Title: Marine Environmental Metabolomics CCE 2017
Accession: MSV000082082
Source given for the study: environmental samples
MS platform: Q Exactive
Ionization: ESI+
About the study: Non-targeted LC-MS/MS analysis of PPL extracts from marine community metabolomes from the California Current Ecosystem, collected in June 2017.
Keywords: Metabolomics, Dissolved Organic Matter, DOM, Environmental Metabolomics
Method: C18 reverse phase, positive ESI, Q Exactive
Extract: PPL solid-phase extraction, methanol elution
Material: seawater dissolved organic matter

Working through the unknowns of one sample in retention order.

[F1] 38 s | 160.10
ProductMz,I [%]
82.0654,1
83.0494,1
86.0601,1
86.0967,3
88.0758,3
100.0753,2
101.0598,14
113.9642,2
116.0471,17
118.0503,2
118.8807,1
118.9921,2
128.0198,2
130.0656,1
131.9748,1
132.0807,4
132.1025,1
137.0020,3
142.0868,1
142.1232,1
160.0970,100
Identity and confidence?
Small ions: 132.0807 C9H10N+, 130.0656 C9H8N+.

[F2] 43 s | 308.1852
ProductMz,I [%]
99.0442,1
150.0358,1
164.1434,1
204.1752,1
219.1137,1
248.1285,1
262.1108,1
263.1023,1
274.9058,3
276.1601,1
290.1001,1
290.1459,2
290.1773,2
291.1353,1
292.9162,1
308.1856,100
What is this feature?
Small ions: 164.1434 C11H18N+, 99.0442 C5H7O2+.

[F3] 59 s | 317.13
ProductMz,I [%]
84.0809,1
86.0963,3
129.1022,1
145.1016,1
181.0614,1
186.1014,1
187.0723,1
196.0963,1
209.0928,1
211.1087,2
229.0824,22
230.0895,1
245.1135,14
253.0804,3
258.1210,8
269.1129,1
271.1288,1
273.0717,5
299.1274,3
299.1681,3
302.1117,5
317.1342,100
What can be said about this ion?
Small ions: 86.0963 C5H12N+.

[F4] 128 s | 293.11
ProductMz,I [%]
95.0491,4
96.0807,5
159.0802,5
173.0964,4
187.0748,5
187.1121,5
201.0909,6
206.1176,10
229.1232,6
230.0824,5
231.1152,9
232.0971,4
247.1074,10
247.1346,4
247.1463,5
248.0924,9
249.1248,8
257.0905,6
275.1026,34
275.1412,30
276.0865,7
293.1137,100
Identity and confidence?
Small ions: 96.0807 C6H10N+, 95.0491 C6H7O+.

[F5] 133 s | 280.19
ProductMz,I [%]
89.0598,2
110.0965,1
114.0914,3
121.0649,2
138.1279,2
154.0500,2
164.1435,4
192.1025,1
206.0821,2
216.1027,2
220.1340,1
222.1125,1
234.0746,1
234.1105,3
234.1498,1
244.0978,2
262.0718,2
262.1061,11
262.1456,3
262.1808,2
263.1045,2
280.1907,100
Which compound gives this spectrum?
Small ions: 164.1435 C11H18N+, 154.0500 C7H8NO3+, 138.1279 C9H16N+, 121.0649 C8H9O+, 114.0914 C6H12NO+, 110.0965 C7H12N+, 89.0598 C4H9O2+. Commonly read as 89.0598 (polyethylene glycol unit), though other structures fit.

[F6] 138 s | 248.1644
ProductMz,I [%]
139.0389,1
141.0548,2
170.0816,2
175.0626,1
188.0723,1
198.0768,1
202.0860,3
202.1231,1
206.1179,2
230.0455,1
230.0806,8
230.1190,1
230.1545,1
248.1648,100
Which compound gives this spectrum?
Not annotated.

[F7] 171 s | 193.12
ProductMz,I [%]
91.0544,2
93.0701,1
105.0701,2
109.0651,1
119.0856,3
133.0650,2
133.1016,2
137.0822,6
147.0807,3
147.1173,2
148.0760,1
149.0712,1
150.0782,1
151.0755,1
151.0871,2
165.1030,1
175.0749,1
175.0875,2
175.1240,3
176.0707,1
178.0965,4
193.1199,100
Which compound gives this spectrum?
Small ions: 151.0871 C8H11N2O+, 137.0822 C6H9N4+, 119.0856 C9H11+.

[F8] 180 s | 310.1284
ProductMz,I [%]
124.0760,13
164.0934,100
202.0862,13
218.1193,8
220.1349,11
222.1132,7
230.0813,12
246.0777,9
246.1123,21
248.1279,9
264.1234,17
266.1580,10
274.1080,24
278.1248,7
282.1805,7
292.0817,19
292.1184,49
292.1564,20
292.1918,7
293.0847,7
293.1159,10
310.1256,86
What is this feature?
Small ions: 164.0934 C7H10N5+, 124.0760 C7H10NO+.
